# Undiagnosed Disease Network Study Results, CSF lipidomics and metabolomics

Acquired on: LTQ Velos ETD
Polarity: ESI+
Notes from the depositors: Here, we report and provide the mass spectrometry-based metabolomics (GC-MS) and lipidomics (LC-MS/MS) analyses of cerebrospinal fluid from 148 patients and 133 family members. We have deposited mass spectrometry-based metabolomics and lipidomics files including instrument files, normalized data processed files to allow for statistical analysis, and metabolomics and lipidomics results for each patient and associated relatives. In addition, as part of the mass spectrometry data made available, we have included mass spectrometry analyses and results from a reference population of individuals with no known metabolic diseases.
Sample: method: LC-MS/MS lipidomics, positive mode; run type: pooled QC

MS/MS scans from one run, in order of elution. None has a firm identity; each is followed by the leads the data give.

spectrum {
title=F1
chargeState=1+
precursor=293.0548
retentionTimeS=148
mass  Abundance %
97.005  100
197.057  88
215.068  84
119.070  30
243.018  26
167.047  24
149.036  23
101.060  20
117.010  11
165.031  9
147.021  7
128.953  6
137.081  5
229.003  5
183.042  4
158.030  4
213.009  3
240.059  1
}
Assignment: Tentative formulas, best first: C9H14N2O7P+ (90% of fragment height). By mass alone: 119.070 C5H11O3+.

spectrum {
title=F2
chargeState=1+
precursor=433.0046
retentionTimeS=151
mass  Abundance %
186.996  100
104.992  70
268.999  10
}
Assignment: Probably not a sample metabolite as such: salt cluster ion, C10H15O10Na6+. Confidence 0.87.

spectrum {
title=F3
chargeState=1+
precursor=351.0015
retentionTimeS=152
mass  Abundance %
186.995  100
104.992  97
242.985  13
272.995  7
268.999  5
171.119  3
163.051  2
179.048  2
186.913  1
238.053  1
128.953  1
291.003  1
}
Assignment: Probably not a sample metabolite as such: salt cluster ion, C8H12O8Na5+. Confidence 0.97.

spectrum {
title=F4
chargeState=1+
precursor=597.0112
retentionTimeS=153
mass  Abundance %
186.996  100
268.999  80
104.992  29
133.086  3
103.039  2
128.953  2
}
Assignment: Probably not a sample metabolite as such: salt cluster ion, C14H21O14Na8+. Confidence 0.94.

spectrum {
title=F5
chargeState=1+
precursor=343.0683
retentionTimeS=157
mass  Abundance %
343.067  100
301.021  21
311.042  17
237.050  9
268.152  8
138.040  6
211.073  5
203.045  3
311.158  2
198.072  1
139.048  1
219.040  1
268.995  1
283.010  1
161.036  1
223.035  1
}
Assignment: Tentative formulas, best first: C13H16N2O7P+ (86% of fragment height). Losses from the precursor: CH4O to 311.042, C3H6 to 301.021.

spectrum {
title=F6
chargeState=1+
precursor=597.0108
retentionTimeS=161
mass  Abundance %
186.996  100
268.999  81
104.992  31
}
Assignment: Probably not a sample metabolite as such: salt cluster ion, C14H21O14Na8+. Confidence 0.94.

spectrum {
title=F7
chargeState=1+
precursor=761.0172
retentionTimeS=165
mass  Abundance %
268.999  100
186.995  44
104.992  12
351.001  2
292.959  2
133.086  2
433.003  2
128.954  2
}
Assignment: Probably not a sample metabolite as such: salt cluster ion, C18H27O18Na10+. Confidence 0.85.

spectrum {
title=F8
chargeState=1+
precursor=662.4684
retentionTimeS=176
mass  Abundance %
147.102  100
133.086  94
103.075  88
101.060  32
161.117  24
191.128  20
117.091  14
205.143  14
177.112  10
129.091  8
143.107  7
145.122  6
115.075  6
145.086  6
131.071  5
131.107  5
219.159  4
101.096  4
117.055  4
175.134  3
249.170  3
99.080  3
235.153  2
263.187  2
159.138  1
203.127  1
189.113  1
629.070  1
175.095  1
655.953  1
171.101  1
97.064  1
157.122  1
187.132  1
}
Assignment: Tentative formulas, best first: C38H64NO8+ (100% of fragment height).

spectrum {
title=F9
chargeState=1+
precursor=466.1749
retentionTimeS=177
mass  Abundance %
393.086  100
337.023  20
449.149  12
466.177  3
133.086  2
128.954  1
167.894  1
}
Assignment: Tentative formulas, best first: C28H24N3O4+ (90% of fragment height); C26H25N3NaO4+ (90% of fragment height). Losses from the precursor: NH3 to 449.149.

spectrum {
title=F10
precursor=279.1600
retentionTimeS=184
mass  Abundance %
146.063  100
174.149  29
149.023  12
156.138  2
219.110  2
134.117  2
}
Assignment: The ion is C16H23O4+. This scan alone may not settle the call. Some main peaks are unassigned, so the spectrum may be mixed.

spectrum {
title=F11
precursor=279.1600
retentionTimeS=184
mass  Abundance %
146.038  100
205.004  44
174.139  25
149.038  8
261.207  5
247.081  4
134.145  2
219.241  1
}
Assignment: Best ion formula, uncertain: C16H23O4+. This scan alone may not settle the call. Confidence 0.82.

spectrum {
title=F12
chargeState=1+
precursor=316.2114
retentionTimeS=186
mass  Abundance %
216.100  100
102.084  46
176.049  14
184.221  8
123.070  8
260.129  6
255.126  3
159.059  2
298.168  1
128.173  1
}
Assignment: The ion is C16H30NO5+. This scan alone may not settle the call. Confidence 0.98.

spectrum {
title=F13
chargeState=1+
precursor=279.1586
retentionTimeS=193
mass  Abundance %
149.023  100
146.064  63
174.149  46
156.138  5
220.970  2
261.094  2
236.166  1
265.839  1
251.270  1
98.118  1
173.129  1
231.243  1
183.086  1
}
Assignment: The ion is C16H23O4+. This scan alone may not settle the call.

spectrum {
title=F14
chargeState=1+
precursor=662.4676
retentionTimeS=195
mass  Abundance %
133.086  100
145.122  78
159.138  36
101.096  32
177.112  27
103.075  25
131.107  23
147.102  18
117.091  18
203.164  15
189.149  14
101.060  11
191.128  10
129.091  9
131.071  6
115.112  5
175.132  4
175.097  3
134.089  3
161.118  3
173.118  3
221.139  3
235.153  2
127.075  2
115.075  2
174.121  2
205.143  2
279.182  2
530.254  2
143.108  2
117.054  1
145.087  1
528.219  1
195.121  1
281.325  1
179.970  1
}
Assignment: Tentative formulas, best first: C38H64NO8+ (98% of fragment height); C35H68NO8S+ (98% of fragment height).

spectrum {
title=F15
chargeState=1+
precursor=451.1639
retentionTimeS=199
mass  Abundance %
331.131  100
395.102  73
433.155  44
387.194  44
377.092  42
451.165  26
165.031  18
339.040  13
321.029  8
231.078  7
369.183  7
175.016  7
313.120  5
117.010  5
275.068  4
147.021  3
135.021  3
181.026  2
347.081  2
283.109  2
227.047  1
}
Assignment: Tentative formulas, best first: C19H33O8P2+ (100% of fragment height). If right, neutral C19H32O8P2, [M+H]+. Assuming C19H33O8P2+: fragment formulas: 433.155 C19H31O7P2+, 395.102 C15H25O8P2+, 377.092 C15H23O7P2+, 369.183 C19H30O5P+, 339.040 C11H17O8P2+, 321.029 C11H15O7P2+, 313.120 C15H22O5P+, 231.078 C10H16O4P+, 175.016 C6H8O4P+, 165.031 C5H10O4P+. Losses from the precursor: H2O to 433.155, C4H8 to 395.102.
